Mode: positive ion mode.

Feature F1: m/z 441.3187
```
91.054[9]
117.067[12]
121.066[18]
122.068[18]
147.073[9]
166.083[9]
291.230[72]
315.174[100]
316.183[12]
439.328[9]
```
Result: Tentative composition C25H45O6+. Another ion of the same compound would help confirm this. Eluted at 1556 s.

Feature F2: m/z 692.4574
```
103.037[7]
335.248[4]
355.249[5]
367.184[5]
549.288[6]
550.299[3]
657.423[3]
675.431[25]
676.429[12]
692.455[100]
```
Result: Neutral losses: NH3 to 675.431. By mass alone: 103.037 C4H7O3+. Eluted at 1526 s.

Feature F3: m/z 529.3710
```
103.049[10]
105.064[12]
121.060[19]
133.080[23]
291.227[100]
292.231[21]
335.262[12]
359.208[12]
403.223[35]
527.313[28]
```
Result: Tentative composition C29H53O8+. Another ion of the same compound would help confirm this. Much of the strong signal is not assigned to this ion. Eluted at 1548 s.

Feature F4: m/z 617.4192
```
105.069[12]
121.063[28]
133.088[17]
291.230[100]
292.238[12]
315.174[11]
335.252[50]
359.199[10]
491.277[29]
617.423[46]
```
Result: Likely formula C33H60O10 ([M+H]+, ion C33H61O10+). A better scan would help confirm this. Eluted at 1535 s.
Assigned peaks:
  617.423 C33H61O10+ (precursor)
  315.174 C23H23O+
  291.230 C19H31O2+
  121.063 C8H9O+
  105.069 C8H9+
Possible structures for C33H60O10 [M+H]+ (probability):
  0.21 Nonoxynol-9, CCCCCCCCCc1ccc(OCCOCCOCCOCCOCCOCCOCCOCCOCCO)cc1
  0.05 CCC(C)CC(C)(CC)c1ccc(OCCOCCOCCOCCOCCOCCOCCOCCOCCO)cc1
  0.05 CCCCCCCCCc1ccccc1OCCOCCOCCOCCOCCOCCOCCOCCOCCO
  0.03 CCC(C)CCC(CC)c1ccc(OCCOCCOCCOCCOCCOCCOCCOCCOCCO)cc1
  0.03 CCCCCCC(C)(C)c1ccc(OCCOCCOCCOCCOCCOCCOCCOCCOCCO)cc1
  0.63 none of these

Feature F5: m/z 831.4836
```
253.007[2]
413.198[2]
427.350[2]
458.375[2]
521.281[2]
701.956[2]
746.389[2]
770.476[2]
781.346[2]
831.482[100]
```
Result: Tentative composition C41H76KO14+. Another ion of the same compound would help confirm this. Eluted at 1512 s.

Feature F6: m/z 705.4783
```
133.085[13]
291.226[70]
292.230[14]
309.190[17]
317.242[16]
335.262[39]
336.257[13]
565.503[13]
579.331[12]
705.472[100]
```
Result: Tentative composition C37H69O12+. Another ion of the same compound would help confirm this. Eluted at 1523 s.

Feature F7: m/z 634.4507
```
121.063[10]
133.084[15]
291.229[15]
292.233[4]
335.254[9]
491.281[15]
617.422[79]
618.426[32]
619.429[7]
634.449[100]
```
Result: Tentatively Nonoxynol-9, CCCCCCCCCc1ccc(OCCOCCOCCOCCOCCOCCOCCOCCOCCO)cc1 (C33H60O10, [M+NH4]+). Eluted at 1533 s.
Assigned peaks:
  634.449 C33H64NO10+ (precursor)
  617.422 C33H61O10+
  491.281 C24H43O10+
  335.254 C21H35O3+
  291.229 C19H31O2+
  133.084 C6H13O3+
  121.063 C8H9O+
Possible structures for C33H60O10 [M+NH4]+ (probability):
  0.53 Nonoxynol-9, CCCCCCCCCc1ccc(OCCOCCOCCOCCOCCOCCOCCOCCOCCO)cc1
  0.08 CCC(C)CCC(CC)c1ccc(OCCOCCOCCOCCOCCOCCOCCOCCOCCO)cc1
  0.07 CCC(C)CC(C)(CC)c1ccc(OCCOCCOCCOCCOCCOCCOCCOCCOCCO)cc1
  0.03 CCCCCCC(C)(C)c1ccc(OCCOCCOCCOCCOCCOCCOCCOCCOCCO)cc1
  0.29 none of these

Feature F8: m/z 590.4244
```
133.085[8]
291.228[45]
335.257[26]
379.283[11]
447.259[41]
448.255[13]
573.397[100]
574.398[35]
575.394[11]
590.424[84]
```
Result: Tentative composition C31H60NO9+. Eluted at 1507 s.
Assigned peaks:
  590.424 C31H60NO9+ (precursor)
  574.398 C30H56NO9+
  573.397 C31H57O9+
  448.255 C21H38NO9+
  447.259 C22H39O9+
  291.228 C19H31O2+

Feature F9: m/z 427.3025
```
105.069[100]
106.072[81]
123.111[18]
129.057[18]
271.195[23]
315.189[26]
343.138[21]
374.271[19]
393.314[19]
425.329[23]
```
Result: Neutral losses: H2S to 393.314. Eluted at 1472 s.

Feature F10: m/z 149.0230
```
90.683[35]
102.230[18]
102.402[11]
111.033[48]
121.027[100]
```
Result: Tentative composition C8H5O3+. Possibly formed in the source. Eluted at 1498 s.

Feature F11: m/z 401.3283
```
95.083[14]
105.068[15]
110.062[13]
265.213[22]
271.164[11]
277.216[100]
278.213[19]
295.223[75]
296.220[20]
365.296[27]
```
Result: Unassigned. Eluted at 1541 s.

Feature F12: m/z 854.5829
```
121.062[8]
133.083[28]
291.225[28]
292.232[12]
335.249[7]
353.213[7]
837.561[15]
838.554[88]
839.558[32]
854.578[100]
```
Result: Tentative composition C43H84NO15+. This spectrum alone may not be enough to confirm it. Eluted at 1504 s.
Assigned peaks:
  854.578 C43H84NO15+ (precursor)
  838.554 C42H80NO15+
  837.561 C43H81O15+

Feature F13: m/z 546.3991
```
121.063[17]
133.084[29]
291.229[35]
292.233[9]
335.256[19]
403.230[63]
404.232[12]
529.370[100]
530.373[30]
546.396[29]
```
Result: Likely formula C29H52O8 ([M+NH4]+, ion C29H56NO8+). Class: Benzene and substituted derivatives. Eluted at 1545 s.
Assigned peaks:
  546.396 C29H56NO8+ (precursor)
  529.370 C29H53O8+
  403.230 C20H35O8+
  291.229 C19H31O2+
  121.063 C8H9O+
Possible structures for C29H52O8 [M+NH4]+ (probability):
  0.08 CCCCCCC(C)(C)c1ccc(OCCOCCOCCOCCOCCOCCOCCO)cc1
  0.05 CCCCCCCCCc1ccc(OCCOCCOCCOCCOCCOCCOCCO)cc1
  0.87 none of these

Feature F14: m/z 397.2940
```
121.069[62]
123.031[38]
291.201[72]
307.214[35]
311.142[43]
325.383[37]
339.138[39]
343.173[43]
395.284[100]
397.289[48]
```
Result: Composition C23H41O5+; not identified further. Another ion of the same compound would help confirm this. Much of the strong signal is not assigned to this ion. Eluted at 1531 s.

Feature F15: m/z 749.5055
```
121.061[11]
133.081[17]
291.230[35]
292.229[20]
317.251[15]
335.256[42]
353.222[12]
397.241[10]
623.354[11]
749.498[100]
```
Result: Tentative composition C39H73O13+. A better scan would help confirm this. Eluted at 1520 s.
Assigned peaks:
  749.498 C39H73O13+ (precursor)
  623.354 C30H55O13+
  397.241 C18H37O9+
  353.222 C27H29+
  335.256 C21H35O3+
  291.230 C19H31O2+

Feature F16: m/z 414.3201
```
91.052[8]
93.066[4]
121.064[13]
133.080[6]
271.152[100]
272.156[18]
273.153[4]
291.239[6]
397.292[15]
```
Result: Tentatively CCCCCCC(C)(C)c1ccc(OCCOCCOCCOCCO)cc1 or a related isomer (C23H40O5, [M+NH4]+). Eluted at 1532 s.
Assigned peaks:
  397.292 C23H41O5+
  271.152 C14H23O5+
  121.064 C8H9O+
  91.052 C7H7+
Possible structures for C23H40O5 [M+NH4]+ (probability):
  0.41 CCCCCCC(C)(C)c1ccc(OCCOCCOCCOCCO)cc1
  0.59 none of these

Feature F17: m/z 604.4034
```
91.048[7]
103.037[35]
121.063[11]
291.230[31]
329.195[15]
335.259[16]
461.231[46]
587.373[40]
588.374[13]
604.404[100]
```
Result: Neutral losses: NH3 to 587.373. By mass alone: 103.037 C4H7O3+. Eluted at 1537 s.

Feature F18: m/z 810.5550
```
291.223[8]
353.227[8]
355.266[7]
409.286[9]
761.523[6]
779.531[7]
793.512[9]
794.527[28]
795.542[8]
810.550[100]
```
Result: Tentative composition C41H80NO14+. A better scan would help confirm this. Eluted at 1481 s.
Assigned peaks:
  810.550 C41H80NO14+ (precursor)
  794.527 C40H76NO14+
  409.286 C31H37+

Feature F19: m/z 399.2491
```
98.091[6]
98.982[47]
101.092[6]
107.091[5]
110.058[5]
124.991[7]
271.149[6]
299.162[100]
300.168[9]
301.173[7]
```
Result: Tentatively Tri(butoxyethyl)phosphate, CCCCOCCOP(=O)(OCCOCCCC)OCCOCCCC (C18H39O7P, [M+H]+). Eluted at 1456 s.
Assigned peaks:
  301.173 C12H30O6P+
  299.162 C12H28O6P+
  98.982 H4O4P+
Possible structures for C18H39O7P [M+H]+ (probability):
  0.57 Tri(butoxyethyl)phosphate, CCCCOCCOP(=O)(OCCOCCCC)OCCOCCCC
  0.43 none of these

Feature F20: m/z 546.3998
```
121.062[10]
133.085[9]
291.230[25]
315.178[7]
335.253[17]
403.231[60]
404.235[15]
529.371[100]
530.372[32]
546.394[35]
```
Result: Likely formula C29H52O8 ([M+NH4]+, ion C29H56NO8+). Class: Benzene and substituted derivatives. Eluted at 1517 s.
Assigned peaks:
  546.394 C29H56NO8+ (precursor)
  529.371 C29H53O8+
  403.231 C20H35O8+
  315.178 C16H27O6+
  291.230 C19H31O2+
Possible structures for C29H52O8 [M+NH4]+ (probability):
  0.08 CCCCCCC(C)(C)c1ccc(OCCOCCOCCOCCOCCOCCOCCO)cc1
  0.05 CCCCCCCCCc1ccc(OCCOCCOCCOCCOCCOCCOCCO)cc1
  0.87 none of these

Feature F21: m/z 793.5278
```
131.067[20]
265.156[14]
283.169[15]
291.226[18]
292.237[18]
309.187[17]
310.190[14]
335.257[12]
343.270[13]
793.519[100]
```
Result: Tentative composition C41H77O14+. Another ion of the same compound would help confirm this. Eluted at 1513 s.
Assigned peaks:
  793.519 C41H77O14+ (precursor)
  335.257 C21H35O3+
  309.187 C14H29O7+
  283.169 C19H23O2+
  265.156 C19H21O+

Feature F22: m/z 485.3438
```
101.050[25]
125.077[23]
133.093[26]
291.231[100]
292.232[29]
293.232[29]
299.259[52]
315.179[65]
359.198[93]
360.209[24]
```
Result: Tentative composition C27H49O7+. Another ion of the same compound would help confirm this. Much of the strong signal is not assigned to this ion. Eluted at 1551 s.

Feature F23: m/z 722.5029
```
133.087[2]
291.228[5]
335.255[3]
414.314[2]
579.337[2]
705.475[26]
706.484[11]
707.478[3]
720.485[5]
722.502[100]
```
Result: Likely formula C37H68O12 ([M+NH4]+, ion C37H72NO12+). Eluted at 1490 s.
Assigned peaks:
  722.502 C37H72NO12+ (precursor)
  705.475 C37H69O12+
  579.337 C28H51O12+
  335.255 C21H35O3+
  291.228 C19H31O2+
  133.087 C6H13O3+
Possible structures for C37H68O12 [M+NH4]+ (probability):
  0.49 CCCCCCCCCc1ccc(OCCOCCOCCOCCOCCOCCOCCOCCOCCOCCOCCO)cc1
  0.05 CCCCCCC(C)(C)c1ccc(OCCOCCOCCOCCOCCOCCOCCOCCOCCOCCOCCO)cc1
  0.04 CCC(C)CCC(CC)c1ccc(OCCOCCOCCOCCOCCOCCOCCOCCOCCOCCOCCO)cc1
  0.42 none of these

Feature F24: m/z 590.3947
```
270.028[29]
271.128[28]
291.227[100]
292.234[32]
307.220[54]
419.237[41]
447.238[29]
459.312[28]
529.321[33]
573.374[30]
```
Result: Not annotated. Eluted at 1466 s.

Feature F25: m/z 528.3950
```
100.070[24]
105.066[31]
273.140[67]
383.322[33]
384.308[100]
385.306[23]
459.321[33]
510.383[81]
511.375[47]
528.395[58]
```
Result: Tentative composition C28H54N3O6+. A better scan would help confirm this. Eluted at 1538 s.
Assigned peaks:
  528.395 C28H54N3O6+ (precursor)
  511.375 C28H51N2O6+
  510.383 C28H52N3O5+
  384.308 C22H42NO4+
  383.322 C22H43N2O3+
  105.066 C3H9N2O2+

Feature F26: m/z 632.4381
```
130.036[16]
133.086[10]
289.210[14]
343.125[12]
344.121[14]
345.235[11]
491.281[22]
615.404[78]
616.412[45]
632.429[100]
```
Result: Neutral losses: NH3 to 615.404. Eluted at 1482 s.

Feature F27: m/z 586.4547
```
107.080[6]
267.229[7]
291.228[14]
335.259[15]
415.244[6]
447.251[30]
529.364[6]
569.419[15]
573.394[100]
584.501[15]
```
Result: Tentative composition C29H64NO10+. A better scan would help confirm this. Much of the strong signal is not assigned to this ion. Eluted at 1514 s.

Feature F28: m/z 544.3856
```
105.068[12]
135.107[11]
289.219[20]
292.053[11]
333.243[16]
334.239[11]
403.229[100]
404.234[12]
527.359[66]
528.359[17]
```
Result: Neutral losses: NH3 to 527.359. Eluted at 1494 s.

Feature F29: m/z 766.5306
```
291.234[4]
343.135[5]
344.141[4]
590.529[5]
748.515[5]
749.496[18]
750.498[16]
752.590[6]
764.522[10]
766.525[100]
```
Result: Tentative composition C39H76NO13+. A better scan would help confirm this. Eluted at 1483 s.
Assigned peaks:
  750.498 C38H72NO13+
  749.496 C39H73O13+
  748.515 C39H74NO12+
  590.529 C34H72NO6+
  343.135 C16H23O8+

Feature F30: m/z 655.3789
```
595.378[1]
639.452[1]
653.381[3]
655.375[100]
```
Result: Tentative composition C33H60KO10+. Another ion of the same compound would help confirm this. Eluted at 1536 s.

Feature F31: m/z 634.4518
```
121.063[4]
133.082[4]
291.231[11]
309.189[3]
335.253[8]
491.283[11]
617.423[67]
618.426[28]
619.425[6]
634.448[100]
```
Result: Tentatively Nonoxynol-9, CCCCCCCCCc1ccc(OCCOCCOCCOCCOCCOCCOCCOCCOCCO)cc1 (C33H60O10, [M+NH4]+). Eluted at 1505 s.
Assigned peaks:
  617.423 C33H61O10+
  491.283 C24H43O10+
  335.253 C21H35O3+
  309.189 C14H29O7+
  291.231 C19H31O2+
  121.063 C8H9O+
Possible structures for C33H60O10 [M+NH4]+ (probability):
  0.53 Nonoxynol-9, CCCCCCCCCc1ccc(OCCOCCOCCOCCOCCOCCOCCOCCOCCO)cc1
  0.08 CCC(C)CCC(CC)c1ccc(OCCOCCOCCOCCOCCOCCOCCOCCOCCO)cc1
  0.07 CCC(C)CC(C)(CC)c1ccc(OCCOCCOCCOCCOCCOCCOCCOCCOCCO)cc1
  0.03 CCCCCCC(C)(C)c1ccc(OCCOCCOCCOCCOCCOCCOCCOCCOCCO)cc1
  0.29 none of these

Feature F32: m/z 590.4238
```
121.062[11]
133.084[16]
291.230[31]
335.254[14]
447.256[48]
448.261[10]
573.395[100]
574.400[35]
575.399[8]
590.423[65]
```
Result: Tentative composition C31H60NO9+. Eluted at 1528 s.
Assigned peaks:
  590.423 C31H60NO9+ (precursor)
  573.395 C31H57O9+
  447.256 C22H39O9+
  291.230 C19H31O2+
Possible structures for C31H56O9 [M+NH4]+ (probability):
  0.13 CCCCCCCCCc1ccc(OCCOCCOCCOCCOCCOCCOCCOCCO)cc1
  0.07 CCCCCCC(C)(C)c1ccc(OCCOCCOCCOCCOCCOCCOCCOCCO)cc1
  0.80 none of these

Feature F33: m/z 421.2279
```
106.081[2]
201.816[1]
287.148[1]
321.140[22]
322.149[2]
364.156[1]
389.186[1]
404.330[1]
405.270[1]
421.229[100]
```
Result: Likely Tri(butoxyethyl)phosphate, CCCCOCCOP(=O)(OCCOCCCC)OCCOCCCC or a close isomer (C18H39O7P, [M+Na]+). Class: Organic phosphoric acids and derivatives. Another ion of the same compound would help confirm this. Eluted at 1456 s.
Assigned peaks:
  421.229 C18H39NaO7P+ (precursor)
  321.140 C12H27NaO6P+

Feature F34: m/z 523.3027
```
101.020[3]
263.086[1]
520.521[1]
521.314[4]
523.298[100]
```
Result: Tentative composition C27H48KO7+. Another ion of the same compound would help confirm this. Eluted at 1555 s.

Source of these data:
Species: Bacteria (unidentified marine isolate)
Acquired on: micrOTOF-Q II
This injection: material: bacterial culture extract; extract: ethyl acetate; method: C18 reverse phase, ESI positive, micrOTOF-Q II; medium: A1 liquid medium; insecticidal activity class: C
Project: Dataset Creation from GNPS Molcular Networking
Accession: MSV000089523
